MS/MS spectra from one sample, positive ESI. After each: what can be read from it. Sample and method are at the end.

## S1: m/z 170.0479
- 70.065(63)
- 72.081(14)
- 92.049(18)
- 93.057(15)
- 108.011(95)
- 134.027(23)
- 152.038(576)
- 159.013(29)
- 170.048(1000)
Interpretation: [M+H]+ of C4H11NO4S; best candidate, uncertain: 2-(2-hydroxyethylamino)ethanesulfonic acid, O=S(=O)(O)CCNCCO. Estimated probability 0.58. It comes off at 4.8 min.
Ranked candidates for C4H11NO4S [M+H]+: 2-(2-hydroxyethylamino)ethanesulfonic acid, O=S(=O)(O)CCNCCO: 0.58; not listed: 0.42
Annotated peaks: m/z 170.048 precursor; m/z 152.038 C4H10NO3S+ (loss of H2O); m/z 134.027 C4H8NO2S+ (loss of 2 H2O); m/z 108.011 C2H6NO2S+ (loss of C2H6O2); m/z 70.065 C4H8N+ (loss of H4O4S)

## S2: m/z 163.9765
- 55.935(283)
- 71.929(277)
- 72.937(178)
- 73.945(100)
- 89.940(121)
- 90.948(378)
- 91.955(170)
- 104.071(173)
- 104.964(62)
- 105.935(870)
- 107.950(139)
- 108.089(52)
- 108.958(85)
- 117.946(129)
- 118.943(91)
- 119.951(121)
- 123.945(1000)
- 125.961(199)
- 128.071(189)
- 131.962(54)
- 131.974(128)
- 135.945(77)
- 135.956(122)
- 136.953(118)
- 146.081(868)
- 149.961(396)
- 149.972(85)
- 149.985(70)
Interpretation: Likely inorganic or metal-containing ion. Estimated probability 0.80. It comes off at 4.8 min.

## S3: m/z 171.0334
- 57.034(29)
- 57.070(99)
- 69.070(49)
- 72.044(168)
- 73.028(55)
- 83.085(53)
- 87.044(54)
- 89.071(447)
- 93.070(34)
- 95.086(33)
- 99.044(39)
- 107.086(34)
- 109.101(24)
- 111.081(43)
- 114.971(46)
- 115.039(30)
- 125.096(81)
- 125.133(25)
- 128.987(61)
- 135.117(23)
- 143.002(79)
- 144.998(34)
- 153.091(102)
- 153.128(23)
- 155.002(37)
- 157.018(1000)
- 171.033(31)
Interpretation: Likely calcium adduct ion: CaC7H10NNa+. Estimated probability 0.72. It comes off at 4.8 min.

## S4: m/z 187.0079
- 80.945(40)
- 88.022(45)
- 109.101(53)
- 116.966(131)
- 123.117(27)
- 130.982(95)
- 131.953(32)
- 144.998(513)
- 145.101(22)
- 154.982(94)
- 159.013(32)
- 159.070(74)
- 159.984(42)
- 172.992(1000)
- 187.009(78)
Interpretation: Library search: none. No confident formula. Losses from the precursor: C2H2O to 144.998. It comes off at 4.8 min.

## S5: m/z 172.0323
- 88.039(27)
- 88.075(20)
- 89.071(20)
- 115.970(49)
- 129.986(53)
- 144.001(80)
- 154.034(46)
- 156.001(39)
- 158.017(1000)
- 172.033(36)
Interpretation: Likely metal adduct ion. Estimated probability 0.56. It comes off at 4.9 min.

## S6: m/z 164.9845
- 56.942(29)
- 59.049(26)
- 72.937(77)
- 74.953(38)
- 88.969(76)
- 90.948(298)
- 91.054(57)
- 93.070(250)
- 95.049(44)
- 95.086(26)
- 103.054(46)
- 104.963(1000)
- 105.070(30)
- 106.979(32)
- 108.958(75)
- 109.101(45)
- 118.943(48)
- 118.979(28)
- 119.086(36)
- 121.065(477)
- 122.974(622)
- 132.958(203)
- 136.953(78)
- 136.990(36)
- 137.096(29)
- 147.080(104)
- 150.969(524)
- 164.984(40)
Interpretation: Likely iron adduct ion: FeC3H9O4+. Estimated probability 0.97. It comes off at 4.9 min.

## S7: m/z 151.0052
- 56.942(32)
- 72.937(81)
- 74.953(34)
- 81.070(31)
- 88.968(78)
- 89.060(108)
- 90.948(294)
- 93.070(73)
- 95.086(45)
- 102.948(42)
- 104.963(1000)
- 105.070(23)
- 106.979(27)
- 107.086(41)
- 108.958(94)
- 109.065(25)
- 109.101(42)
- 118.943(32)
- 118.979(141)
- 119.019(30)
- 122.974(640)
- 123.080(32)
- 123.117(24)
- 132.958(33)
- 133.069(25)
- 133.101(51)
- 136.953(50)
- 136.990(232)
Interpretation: Likely inorganic or metal-containing ion. Estimated probability 0.80. It comes off at 4.9 min.

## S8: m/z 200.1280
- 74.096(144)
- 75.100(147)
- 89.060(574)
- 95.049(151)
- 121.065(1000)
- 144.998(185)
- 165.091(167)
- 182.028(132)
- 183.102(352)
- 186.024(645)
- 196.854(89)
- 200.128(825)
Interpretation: [M+NH4]+ of C10H14O3; best candidate, uncertain: 2-(2-phenoxyethoxy)ethanol, OCCOCCOc1ccccc1. Estimated probability 0.55. It comes off at 4.9 min.
Ranked candidates for C10H14O3 [M+NH4]+: 2-(2-phenoxyethoxy)ethanol, OCCOCCOc1ccccc1: 0.55; not listed: 0.45
Annotated peaks: m/z 200.128 precursor; m/z 183.102 C10H15O3+ (loss of NH3); m/z 165.091 C10H13O2+ (loss of H2O + NH3); m/z 121.065 C8H9O+ (loss of C2H9NO2); m/z 95.049 C6H7O+ (loss of C4H11NO2); m/z 89.060 C4H9O2+ (loss of C6H9NO)

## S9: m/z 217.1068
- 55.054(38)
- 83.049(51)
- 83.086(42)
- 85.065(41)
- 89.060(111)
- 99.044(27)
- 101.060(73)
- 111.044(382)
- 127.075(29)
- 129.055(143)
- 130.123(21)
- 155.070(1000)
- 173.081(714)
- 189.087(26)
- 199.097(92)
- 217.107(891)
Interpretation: [M+H]+ of C10H16O5; a weak lead is Lactone G (AA-DEG), O=C1CCCCC(=O)OCCOCCO1 or something close to it. Estimated probability 0.62. It comes off at 4.9 min.
Ranked candidates for C10H16O5 [M+H]+: Lactone G (AA-DEG), O=C1CCCCC(=O)OCCOCCO1: 0.47; not listed: 0.53
Annotated peaks: m/z 217.107 precursor; m/z 199.097 C10H15O4+ (loss of H2O); m/z 173.081 C8H13O4+ (loss of C2H4O); m/z 155.070 C8H11O3+ (loss of C2H6O2); m/z 129.055 C6H9O3+ (loss of C4H8O2); m/z 111.044 C6H7O2+ (loss of C4H10O3); m/z 101.060 C5H9O2+ (loss of C5H8O3); m/z 89.060 C4H9O2+ (loss of C6H8O3); m/z 85.065 C5H9O+ (loss of C5H8O4); m/z 83.086 C6H11+ (loss of C4H6O5); m/z 83.049 C5H7O+ (loss of C5H10O4)

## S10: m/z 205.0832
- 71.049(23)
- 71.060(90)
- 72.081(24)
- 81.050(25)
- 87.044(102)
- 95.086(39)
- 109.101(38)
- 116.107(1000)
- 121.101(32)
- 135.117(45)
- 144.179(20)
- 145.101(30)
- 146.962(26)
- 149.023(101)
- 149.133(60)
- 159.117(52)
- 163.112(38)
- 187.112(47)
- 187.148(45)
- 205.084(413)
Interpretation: Composition C10H14NaO3+; not identified further. This ion alone may not settle the call. It comes off at 4.9 min.

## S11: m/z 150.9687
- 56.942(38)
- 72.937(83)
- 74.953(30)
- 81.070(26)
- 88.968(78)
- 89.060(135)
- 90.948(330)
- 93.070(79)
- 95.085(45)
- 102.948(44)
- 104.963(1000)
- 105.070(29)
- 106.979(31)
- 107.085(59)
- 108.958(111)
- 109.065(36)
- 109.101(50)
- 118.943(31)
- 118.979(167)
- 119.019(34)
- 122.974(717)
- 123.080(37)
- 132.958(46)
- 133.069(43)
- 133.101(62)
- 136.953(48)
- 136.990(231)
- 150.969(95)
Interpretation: Likely inorganic or metal-containing ion. Estimated probability 0.80. It comes off at 4.9 min.

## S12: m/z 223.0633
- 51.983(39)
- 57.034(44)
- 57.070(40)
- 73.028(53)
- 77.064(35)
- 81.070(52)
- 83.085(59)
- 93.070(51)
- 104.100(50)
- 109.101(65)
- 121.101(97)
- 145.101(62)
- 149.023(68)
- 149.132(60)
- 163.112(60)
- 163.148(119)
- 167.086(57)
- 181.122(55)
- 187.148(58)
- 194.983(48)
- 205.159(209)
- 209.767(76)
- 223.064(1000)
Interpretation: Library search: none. No confident formula. Small ions: 93.070 C7H9+, 83.085 C6H11+, 81.070 C6H9+, 73.028 C3H5O2+, 57.070 C4H9+, 57.034 C3H5O+. It comes off at 4.9 min.

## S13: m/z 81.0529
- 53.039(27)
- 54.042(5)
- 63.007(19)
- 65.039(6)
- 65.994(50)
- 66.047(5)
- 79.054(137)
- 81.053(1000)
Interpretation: Ion formula probably C5H6N+. The selected precursor is its M+1 isotope peak. It comes off at 4.9 min.

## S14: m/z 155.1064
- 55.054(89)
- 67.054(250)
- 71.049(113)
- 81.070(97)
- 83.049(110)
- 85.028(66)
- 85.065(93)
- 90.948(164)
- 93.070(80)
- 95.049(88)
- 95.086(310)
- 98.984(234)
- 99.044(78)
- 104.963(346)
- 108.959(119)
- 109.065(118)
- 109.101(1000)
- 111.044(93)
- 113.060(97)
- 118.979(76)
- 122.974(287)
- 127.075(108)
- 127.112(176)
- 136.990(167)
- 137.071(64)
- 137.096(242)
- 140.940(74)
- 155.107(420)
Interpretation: Likely formula C9H14O2 ([M+H]+, ion C9H15O2+). Estimated probability 0.87. It comes off at 4.9 min.
Annotated peaks: m/z 155.107 precursor; m/z 137.096 C9H13O+ (loss of H2O); m/z 127.112 C8H15O+ (loss of CO); m/z 127.075 C7H11O2+ (loss of C2H4); m/z 113.060 C6H9O2+ (loss of C3H6); m/z 111.044 C6H7O2+ (loss of C3H8); m/z 109.101 C8H13+ (loss of CH2O2); m/z 109.065 C7H9O+ (loss of C2H6O); m/z 99.044 C5H7O2+ (loss of C4H8); m/z 95.086 C7H11+ (loss of C2H4O2); m/z 95.049 C6H7O+ (loss of C3H8O); m/z 93.070 C7H9+ (loss of C2H6O2); m/z 85.065 C5H9O+ (loss of C4H6O); m/z 85.028 C4H5O2+ (loss of C5H10); m/z 83.049 C5H7O+ (loss of C4H8O); m/z 81.070 C6H9+ (loss of C3H6O2); m/z 71.049 C4H7O+ (loss of C5H8O); m/z 67.054 C5H7+ (loss of C4H8O2); m/z 55.054 C4H7+ (loss of C5H8O2)

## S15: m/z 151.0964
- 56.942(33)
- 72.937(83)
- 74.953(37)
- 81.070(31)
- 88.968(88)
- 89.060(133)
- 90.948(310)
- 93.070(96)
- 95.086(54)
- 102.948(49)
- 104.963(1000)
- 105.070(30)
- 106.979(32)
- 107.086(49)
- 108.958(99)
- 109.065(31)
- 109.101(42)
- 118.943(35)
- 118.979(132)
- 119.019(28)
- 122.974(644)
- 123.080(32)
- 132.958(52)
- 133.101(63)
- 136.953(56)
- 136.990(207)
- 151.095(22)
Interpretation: Likely formula C6H14O4 ([M+H]+, ion C6H15O4+). Much of the strong signal is not assigned to this ion. It comes off at 4.9 min.

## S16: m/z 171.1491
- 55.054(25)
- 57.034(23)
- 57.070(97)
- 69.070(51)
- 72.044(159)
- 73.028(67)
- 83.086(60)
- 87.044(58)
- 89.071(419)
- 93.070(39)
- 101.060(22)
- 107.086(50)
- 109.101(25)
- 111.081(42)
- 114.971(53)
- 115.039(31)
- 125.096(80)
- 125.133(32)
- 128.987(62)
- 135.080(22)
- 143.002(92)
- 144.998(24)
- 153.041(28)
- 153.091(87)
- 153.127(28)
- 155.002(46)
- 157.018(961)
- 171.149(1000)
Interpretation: Ion formula probably C9H19N2O+. It comes off at 4.9 min.

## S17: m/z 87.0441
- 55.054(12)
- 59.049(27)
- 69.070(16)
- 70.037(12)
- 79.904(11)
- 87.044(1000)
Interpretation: Likely formula C4H6O2 ([M+H]+, ion C4H7O2+). It comes off at 5.0 min.

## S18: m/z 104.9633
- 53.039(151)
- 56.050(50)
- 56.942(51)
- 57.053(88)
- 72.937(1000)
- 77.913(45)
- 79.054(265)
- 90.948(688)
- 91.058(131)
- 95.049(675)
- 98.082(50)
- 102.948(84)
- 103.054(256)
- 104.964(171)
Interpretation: Likely iron adduct ion: FeCH5O2+. Estimated probability 0.97. It comes off at 5.0 min.

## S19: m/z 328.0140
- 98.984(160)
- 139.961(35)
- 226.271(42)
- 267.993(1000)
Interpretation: Ion formula probably C14H12Cl2NO4+. Estimated probability 0.54. It comes off at 5.0 min.
Ranked candidates for C14H11Cl2NO4 [M+H]+: Diloxanide furoate, CN(C(=O)C(Cl)Cl)c1ccc(OC(=O)c2ccco2)cc1: 0.11; not listed: 0.89
Annotated peaks: m/z 267.993 C12H8Cl2NO2+ (loss of C2H4O2); m/z 98.984 CH4ClO3+

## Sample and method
Instrument: Q Exactive HF
Method: LC-HRMS Q Exactive HF, positive mode
Setting: river, Luxembourg monitoring
Extract: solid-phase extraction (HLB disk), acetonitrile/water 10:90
Material: river surface water
Dataset: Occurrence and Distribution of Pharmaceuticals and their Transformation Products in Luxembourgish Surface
